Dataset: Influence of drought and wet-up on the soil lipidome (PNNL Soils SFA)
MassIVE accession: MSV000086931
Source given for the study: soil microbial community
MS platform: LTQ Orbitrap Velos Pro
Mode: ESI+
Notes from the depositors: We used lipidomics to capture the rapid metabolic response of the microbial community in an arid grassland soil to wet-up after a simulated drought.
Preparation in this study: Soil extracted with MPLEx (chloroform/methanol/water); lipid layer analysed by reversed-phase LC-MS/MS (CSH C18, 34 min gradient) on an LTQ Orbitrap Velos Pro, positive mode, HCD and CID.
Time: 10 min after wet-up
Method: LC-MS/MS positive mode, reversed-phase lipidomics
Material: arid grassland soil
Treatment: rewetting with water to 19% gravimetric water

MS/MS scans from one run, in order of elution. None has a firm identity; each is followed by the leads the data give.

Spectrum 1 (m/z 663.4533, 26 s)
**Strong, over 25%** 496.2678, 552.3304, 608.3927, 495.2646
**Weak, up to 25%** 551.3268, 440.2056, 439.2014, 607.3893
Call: The ion is C42H64O4P+. Much of the strong signal is not assigned to this ion.

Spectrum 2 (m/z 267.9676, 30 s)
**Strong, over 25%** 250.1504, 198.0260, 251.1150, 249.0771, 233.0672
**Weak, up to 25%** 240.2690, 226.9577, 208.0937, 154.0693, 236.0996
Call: Reads as inorganic or metal-containing ion. A better scan would help confirm this.

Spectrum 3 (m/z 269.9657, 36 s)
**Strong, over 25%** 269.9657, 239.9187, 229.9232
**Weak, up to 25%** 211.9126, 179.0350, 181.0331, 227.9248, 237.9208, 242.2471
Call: Reads as inorganic or metal-containing ion.

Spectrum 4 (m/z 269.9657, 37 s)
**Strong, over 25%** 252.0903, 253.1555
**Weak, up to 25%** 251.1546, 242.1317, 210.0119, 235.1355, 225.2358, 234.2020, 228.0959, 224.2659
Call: Reads as inorganic or metal-containing ion. A better scan would help confirm this.

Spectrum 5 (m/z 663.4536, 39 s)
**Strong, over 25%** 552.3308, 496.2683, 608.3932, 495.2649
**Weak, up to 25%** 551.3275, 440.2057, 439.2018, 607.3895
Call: The ion is C42H64O4P+.

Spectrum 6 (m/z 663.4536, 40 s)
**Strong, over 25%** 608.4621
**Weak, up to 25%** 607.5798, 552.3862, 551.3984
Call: The ion is C42H64O4P+. A better scan would help confirm this. Much of the strong signal is not assigned to this ion.

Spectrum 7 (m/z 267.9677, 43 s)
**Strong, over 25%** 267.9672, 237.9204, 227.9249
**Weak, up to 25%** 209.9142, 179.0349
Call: Reads as inorganic or metal-containing ion.

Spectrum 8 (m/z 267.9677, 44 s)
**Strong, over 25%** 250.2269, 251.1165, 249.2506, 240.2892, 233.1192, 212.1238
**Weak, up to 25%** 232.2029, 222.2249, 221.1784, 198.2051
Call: Reads as inorganic or metal-containing ion. A better scan would help confirm this.

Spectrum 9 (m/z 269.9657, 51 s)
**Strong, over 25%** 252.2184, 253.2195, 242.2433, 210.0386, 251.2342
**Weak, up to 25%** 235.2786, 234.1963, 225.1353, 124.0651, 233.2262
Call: Reads as inorganic or metal-containing ion. A better scan would help confirm this.

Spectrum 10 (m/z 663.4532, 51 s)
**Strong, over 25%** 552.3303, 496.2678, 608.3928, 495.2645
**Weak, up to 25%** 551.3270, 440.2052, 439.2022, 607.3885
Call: The ion is C42H64O4P+. Much of the strong signal is not assigned to this ion.

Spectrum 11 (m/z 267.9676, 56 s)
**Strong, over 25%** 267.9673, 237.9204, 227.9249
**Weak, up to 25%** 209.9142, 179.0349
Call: Reads as inorganic or metal-containing ion.

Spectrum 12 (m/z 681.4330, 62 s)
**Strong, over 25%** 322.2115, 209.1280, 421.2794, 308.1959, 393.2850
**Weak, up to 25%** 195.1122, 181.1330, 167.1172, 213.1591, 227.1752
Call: Best ion formula, uncertain: C37H57N6O6+.
Peak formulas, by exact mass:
- m/z 167.1172 C9H15N2O+
- m/z 181.1330 C10H17N2O+
- m/z 195.1122 C10H15N2O2+
- m/z 209.1280 C11H17N2O2+
- m/z 213.1591 C11H21N2O2+
- m/z 227.1752 C12H23N2O2+
- m/z 308.1959 C16H26N3O3+
- m/z 322.2115 C17H28N3O3+
- m/z 393.2850 C21H37N4O3+
- m/z 421.2794 C22H37N4O4+

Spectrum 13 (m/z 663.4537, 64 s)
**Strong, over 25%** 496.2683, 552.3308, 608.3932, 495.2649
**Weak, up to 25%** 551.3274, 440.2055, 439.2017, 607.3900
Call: The ion is C42H64O4P+.

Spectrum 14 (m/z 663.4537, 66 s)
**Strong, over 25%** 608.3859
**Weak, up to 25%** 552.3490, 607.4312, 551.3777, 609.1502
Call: The ion is C42H64O4P+. A better scan would help confirm this. Much of the strong signal is not assigned to this ion.

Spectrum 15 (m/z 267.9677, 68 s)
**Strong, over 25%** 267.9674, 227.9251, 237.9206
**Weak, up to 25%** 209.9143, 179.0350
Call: Reads as inorganic or metal-containing ion.

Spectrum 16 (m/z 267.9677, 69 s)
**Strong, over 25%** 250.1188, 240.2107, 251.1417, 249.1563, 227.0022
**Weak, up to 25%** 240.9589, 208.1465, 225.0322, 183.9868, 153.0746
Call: Reads as inorganic or metal-containing ion. A better scan would help confirm this.

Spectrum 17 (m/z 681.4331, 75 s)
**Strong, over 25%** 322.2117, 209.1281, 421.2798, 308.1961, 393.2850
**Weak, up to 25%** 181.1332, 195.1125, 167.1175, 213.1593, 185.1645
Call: Best ion formula, uncertain: C37H57N6O6+.
Peak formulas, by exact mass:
- m/z 167.1175 C9H15N2O+
- m/z 181.1332 C10H17N2O+
- m/z 185.1645 C10H21N2O+
- m/z 195.1125 C10H15N2O2+
- m/z 209.1281 C11H17N2O2+
- m/z 213.1593 C11H21N2O2+
- m/z 308.1961 C16H26N3O3+
- m/z 322.2117 C17H28N3O3+
- m/z 393.2850 C21H37N4O3+
- m/z 421.2798 C22H37N4O4+

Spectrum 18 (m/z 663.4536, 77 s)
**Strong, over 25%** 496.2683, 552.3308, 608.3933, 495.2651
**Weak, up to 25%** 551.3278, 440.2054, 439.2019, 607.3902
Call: The ion is C42H64O4P+.

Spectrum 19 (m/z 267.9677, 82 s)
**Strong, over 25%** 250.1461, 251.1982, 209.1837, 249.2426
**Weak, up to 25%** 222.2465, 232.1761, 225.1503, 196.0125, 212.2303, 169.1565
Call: Reads as inorganic or metal-containing ion. A better scan would help confirm this.

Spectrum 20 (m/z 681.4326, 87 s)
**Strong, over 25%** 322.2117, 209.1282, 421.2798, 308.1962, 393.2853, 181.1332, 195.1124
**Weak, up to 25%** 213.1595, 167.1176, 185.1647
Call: Best ion formula, uncertain: C37H57N6O6+.
Peak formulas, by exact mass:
- m/z 167.1176 C9H15N2O+
- m/z 181.1332 C10H17N2O+
- m/z 185.1647 C10H21N2O+
- m/z 195.1124 C10H15N2O2+
- m/z 209.1282 C11H17N2O2+
- m/z 213.1595 C11H21N2O2+
- m/z 308.1962 C16H26N3O3+
- m/z 322.2117 C17H28N3O3+
- m/z 393.2853 C21H37N4O3+
- m/z 421.2798 C22H37N4O4+

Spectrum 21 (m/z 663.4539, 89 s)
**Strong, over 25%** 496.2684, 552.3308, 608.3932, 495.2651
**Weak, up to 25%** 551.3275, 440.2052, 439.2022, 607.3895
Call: The ion is C42H64O4P+.

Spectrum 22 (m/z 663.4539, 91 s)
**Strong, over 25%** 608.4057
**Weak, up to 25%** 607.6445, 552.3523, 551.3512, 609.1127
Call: The ion is C42H64O4P+. A better scan would help confirm this. Much of the strong signal is not assigned to this ion.

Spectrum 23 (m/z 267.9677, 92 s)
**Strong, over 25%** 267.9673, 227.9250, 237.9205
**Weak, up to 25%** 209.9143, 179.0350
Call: Reads as inorganic or metal-containing ion.

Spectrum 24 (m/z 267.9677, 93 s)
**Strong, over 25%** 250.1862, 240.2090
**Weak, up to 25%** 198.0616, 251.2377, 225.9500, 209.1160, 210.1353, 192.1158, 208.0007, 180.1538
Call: Reads as inorganic or metal-containing ion. A better scan would help confirm this.

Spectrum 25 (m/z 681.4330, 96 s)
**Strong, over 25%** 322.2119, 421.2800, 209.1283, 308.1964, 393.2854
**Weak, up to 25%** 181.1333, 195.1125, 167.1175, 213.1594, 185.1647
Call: Best ion formula, uncertain: C37H57N6O6+.
Peak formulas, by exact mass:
- m/z 167.1175 C9H15N2O+
- m/z 181.1333 C10H17N2O+
- m/z 185.1647 C10H21N2O+
- m/z 195.1125 C10H15N2O2+
- m/z 209.1283 C11H17N2O2+
- m/z 213.1594 C11H21N2O2+
- m/z 308.1964 C16H26N3O3+
- m/z 322.2119 C17H28N3O3+
- m/z 393.2854 C21H37N4O3+
- m/z 421.2800 C22H37N4O4+

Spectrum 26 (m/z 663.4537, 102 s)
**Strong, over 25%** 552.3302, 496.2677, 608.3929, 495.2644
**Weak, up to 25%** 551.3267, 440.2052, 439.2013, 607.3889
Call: The ion is C42H64O4P+. Much of the strong signal is not assigned to this ion.

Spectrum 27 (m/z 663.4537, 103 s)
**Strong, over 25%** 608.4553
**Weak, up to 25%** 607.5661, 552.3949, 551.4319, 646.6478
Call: The ion is C42H64O4P+. A better scan would help confirm this. Much of the strong signal is not assigned to this ion.

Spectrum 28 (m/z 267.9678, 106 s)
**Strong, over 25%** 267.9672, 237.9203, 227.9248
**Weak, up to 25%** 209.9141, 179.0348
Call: Reads as inorganic or metal-containing ion.

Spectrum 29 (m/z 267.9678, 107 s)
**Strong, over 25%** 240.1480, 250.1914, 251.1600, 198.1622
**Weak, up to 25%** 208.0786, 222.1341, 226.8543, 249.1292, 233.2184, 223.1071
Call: Reads as inorganic or metal-containing ion. A better scan would help confirm this.

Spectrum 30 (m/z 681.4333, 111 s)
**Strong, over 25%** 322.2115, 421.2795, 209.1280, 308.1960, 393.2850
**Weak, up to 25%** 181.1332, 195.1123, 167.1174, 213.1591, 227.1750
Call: Best ion formula, uncertain: C37H57N6O6+.
Peak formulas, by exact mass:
- m/z 167.1174 C9H15N2O+
- m/z 181.1332 C10H17N2O+
- m/z 195.1123 C10H15N2O2+
- m/z 209.1280 C11H17N2O2+
- m/z 213.1591 C11H21N2O2+
- m/z 227.1750 C12H23N2O2+
- m/z 308.1960 C16H26N3O3+
- m/z 322.2115 C17H28N3O3+
- m/z 393.2850 C21H37N4O3+
- m/z 421.2795 C22H37N4O4+

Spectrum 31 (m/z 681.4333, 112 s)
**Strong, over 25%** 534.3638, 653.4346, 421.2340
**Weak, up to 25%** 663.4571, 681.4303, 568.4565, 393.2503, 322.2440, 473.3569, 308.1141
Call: Ranked ion formulas (unconfirmed): C31H68N2NaO8P2+, score 0.14.

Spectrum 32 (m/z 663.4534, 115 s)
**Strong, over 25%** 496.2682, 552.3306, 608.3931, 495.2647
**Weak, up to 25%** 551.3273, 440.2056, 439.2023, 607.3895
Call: The ion is C42H64O4P+. Much of the strong signal is not assigned to this ion.

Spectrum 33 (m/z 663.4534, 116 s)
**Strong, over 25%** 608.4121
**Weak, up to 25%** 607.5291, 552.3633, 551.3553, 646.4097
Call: Likely Tris(2,4-di-tert-butylphenyl)phosphate, CC(C)(C)c1ccc(OP(=O)(Oc2ccc(C(C)(C)C)cc2C(C)(C)C)Oc2ccc(C(C)(C)C)cc2C(C)(C)C)c(C(C)(C)C)c1 (C42H63O4P, [M+H]+). Likely class: Organic phosphoric acids and derivatives. A better scan would help confirm this.
Chance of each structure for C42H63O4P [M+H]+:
- Tris(2,4-di-tert-butylphenyl)phosphate, CC(C)(C)c1ccc(OP(=O)(Oc2ccc(C(C)(C)C)cc2C(C)(C)C)Oc2ccc(C(C)(C)C)cc2C(C)(C)C)c(C(C)(C)C)c1 0.77
- other 0.23

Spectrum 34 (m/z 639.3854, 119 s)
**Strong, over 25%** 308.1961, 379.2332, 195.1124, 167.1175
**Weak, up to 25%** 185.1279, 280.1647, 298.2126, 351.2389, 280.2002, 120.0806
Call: Best ion formula, uncertain: C34H51N6O6+.
Peak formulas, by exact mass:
- m/z 167.1175 C9H15N2O+
- m/z 185.1279 C9H17N2O2+
- m/z 195.1124 C10H15N2O2+
- m/z 280.1647 C14H22N3O3+
- m/z 298.2126 C15H28N3O3+
- m/z 308.1961 C16H26N3O3+
- m/z 379.2332 C19H31N4O4+
